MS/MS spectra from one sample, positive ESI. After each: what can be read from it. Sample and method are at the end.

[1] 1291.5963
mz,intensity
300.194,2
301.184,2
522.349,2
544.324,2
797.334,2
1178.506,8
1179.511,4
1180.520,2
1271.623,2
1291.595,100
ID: [M+Na]+ of C62H84N12O17; a weak lead is actinomycin X2, Cc1c2oc3c(C)ccc(C(=O)NC4C(=O)NC(C(C)C)C(=O)N5CC(=O)CC5C(=O)N(C)CC(=O)N(C)C(C(C)C)C(=O)OC4C)c3nc-2c(C(=O)NC2C(=O)NC(C(C)C)C(=O)N3CCCC3C(=O)N(C)CC(=O)N(C)C(C(C)C)C(=O)OC2C)c(N)c1=O or something close to it. Another ion of the same compound would help confirm this. It comes off at 1389 s.

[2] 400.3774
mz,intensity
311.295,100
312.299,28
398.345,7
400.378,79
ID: [M]+ of C24H50NO3; a weak lead is 2-hydroxyethyl-dimethyl-(2-octadecanoyloxyethyl)azanium, CCCCCCCCCCCCCCCCCC(=O)OCC[N+](C)(C)CCO or something close to it. It comes off at 1386 s.
Assigned peaks: 400.378 C24H50NO3+ precursor; 311.295 C20H39O2+ (C4H11NO lost)
Chance of each structure for C24H50NO3 [M]+: 58% 2-hydroxyethyl-dimethyl-(2-octadecanoyloxyethyl)azanium, CCCCCCCCCCCCCCCCCC(=O)OCC[N+](C)(C)CCO; 42% none of these

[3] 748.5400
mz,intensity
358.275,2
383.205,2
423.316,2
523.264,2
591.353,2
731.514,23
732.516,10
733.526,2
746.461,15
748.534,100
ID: Best ion formula, uncertain: C36H78NO14+. This scan alone may not settle the call. It comes off at 1382 s.

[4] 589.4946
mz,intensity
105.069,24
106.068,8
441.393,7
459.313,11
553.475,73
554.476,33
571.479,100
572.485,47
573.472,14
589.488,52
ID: Best ion formula, uncertain: C36H65N2O4+. It comes off at 1386 s.
Assigned peaks: 589.488 C36H65N2O4+ precursor; 571.479 C36H63N2O3+ (H2O lost); 553.475 C36H61N2O2+ (2 H2O lost); 441.393 C27H53O4+ (C9H12N2 lost); 105.069 C8H9+

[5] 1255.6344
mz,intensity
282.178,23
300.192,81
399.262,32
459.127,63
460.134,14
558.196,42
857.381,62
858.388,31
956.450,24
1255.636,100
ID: [M+H]+ of C62H86N12O16; a weak lead is Actinomycin D, Cc1c2oc3c(C)ccc(C(=O)NC4C(=O)NC(C(C)C)C(=O)N5CCCC5C(=O)N(C)CC(=O)N(C)C(C(C)C)C(=O)OC4C)c3nc-2c(C(=O)NC2C(=O)NC(C(C)C)C(=O)N3CCCC3C(=O)N(C)CC(=O)N(C)C(C(C)C)C(=O)OC2C)c(N)c1=O or something close to it. It comes off at 1390 s.
Chance of each structure for C62H86N12O16 [M+H]+: 66% Actinomycin D, Cc1c2oc3c(C)ccc(C(=O)NC4C(=O)NC(C(C)C)C(=O)N5CCCC5C(=O)N(C)CC(=O)N(C)C(C(C)C)C(=O)OC4C)c3nc-2c(C(=O)NC2C(=O)NC(C(C)C)C(=O)N3CCCC3C(=O)N(C)CC(=O)N(C)C(C(C)C)C(=O)OC2C)c(N)c1=O; 10% Cc1c2oc3c(C)ccc(C(N)=O)c3nc-2c(C(=O)N(C2C(=O)NC(C(C)C)C(=O)N3CCCC3C(=O)N(C)CC(=O)N(C)C(C(C)C)C(=O)OC2C)C2C(=O)NC(C(C)C)C(=O)N3CCCC3C(=O)N(C)CC(=O)N(C)C(C(C)C)C(=O)OC2C)c(N)c1=O; 7% Cc1c2nc3c(C)ccc(C(=O)NC4C(=O)NC(C(C)C)C(=O)N5CCCC5C(=O)N(C)CC(=O)N(C)C(C(C)C)C(=O)OC4C)c3oc-2c(C(=O)NC2C(=O)NC(C(C)C)C(=O)N3CCCC3C(=O)N(C)CC(=O)N(C)C(C(C)C)C(=O)OC2C)c(=O)c1N; 4% Actinomycin D-CD, CCC(C)C1NC(=O)C(NC(=O)c2cccc3oc4c(C)c(=O)c(N)c(C(=O)NC5C(=O)NC(C(C)C)C(=O)N6CCCC6C(=O)N(C)CC(=O)N(C)C(C(C)C)C(=O)OC5C)c-4nc23)C(C)OC(=O)C(C(C)C)N(C)C(=O)CN(C)C(=O)C2CCCN2C1=O; 4% Cc1c2oc3c(C)ccc(C(=O)OC(C)C4NC(=O)C(C(C)C)N(C)C(=O)CN(C)C(=O)C5CCCN5C(=O)C(C(C)C)NC4=O)c3nc-2c(C(=O)OC(C)C2NC(=O)C(C(C)C)N(C)C(=O)CN(C)C(=O)C3CCCN3C(=O)C(C(C)C)NC2=O)c(N)c1=O; 9% none of these

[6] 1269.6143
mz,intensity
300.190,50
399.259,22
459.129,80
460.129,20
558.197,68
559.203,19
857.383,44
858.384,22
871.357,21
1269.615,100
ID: [M+H]+ of C62H84N12O17; a weak lead is actinomycin X2, Cc1c2oc3c(C)ccc(C(=O)NC4C(=O)NC(C(C)C)C(=O)N5CC(=O)CC5C(=O)N(C)CC(=O)N(C)C(C(C)C)C(=O)OC4C)c3nc-2c(C(=O)NC2C(=O)NC(C(C)C)C(=O)N3CCCC3C(=O)N(C)CC(=O)N(C)C(C(C)C)C(=O)OC2C)c(N)c1=O or something close to it. It comes off at 1388 s.
Chance of each structure for C62H84N12O17 [M+H]+: 23% Actinomycin X2, Cc1c2oc3c(C)ccc(C(=O)NC4C(=O)NC(C(C)C)C(=O)N5CCCC5C(=O)N(C)CC(=O)N(C)C(C(C)C)C(=O)OC4C)c3nc-2c(C(=O)NC2C(=O)NC(C(C)C)C(=O)N3CC(=O)CC3C(=O)N(C)CC(=O)N(C)C(C(C)C)C(=O)OC2C)c(N)c1=O; 4% RSP 01, Cc1c2oc3c(C)ccc(C(=O)NC4C(=O)NC(C(C)C)C(=O)N5CCCC5C(=O)N(C)CC(=O)N(C)C(C(C)C)C(=O)OC4C)c3nc-2c(C(=O)NC2C(=O)NC(C(C)C)C(=O)N3C(=O)CCC3C(=O)N(C)CC(=O)N(C)C(C(C)C)C(=O)OC2C)c(N)c1=O; 73% none of these

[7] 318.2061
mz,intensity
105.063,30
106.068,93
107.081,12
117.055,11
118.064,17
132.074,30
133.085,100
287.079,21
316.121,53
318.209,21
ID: Best ion formula, uncertain: C19H28NO3+. Some main peaks are unassigned, so the spectrum may be mixed. It comes off at 1363 s.

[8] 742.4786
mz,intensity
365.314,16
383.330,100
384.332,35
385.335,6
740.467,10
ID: C39H68NO12+; most likely C39H64O12 as [M+NH4]+. No structure assigned. It comes off at 1379 s.
Assigned peaks: 383.330 C27H43O+
Chance of each structure for C39H64O12 [M+NH4]+: 24% 1-Hydroxyvitamin D3 cellobioside, C=C1C(=CC=C2CCCC3(C)C2CCC3C(C)CCCC(C)C)CC(OC2OC(CO)C(OC3OC(CO)C(O)C(O)C3O)C(O)C2O)CC1O; 76% none of these

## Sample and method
Source: Bacillus tequilensis
MS platform: micrOTOF-Q II
Preparation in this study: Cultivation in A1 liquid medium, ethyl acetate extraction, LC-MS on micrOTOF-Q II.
Study design: Marine bacteria isolated from Brazilian waters were grown in A1 liquid medium and extracted with ethyl acetate. The design compares different isolates against a medium-only control.
This injection: extract: ethyl acetate; method: micrOTOF-Q II; material: bacterial culture extract; medium: A1 liquid medium; strain: BRB-191
Study: Marine Bacteria from Sao / Brazil
Keywords: Marine, Bacteria
Accession: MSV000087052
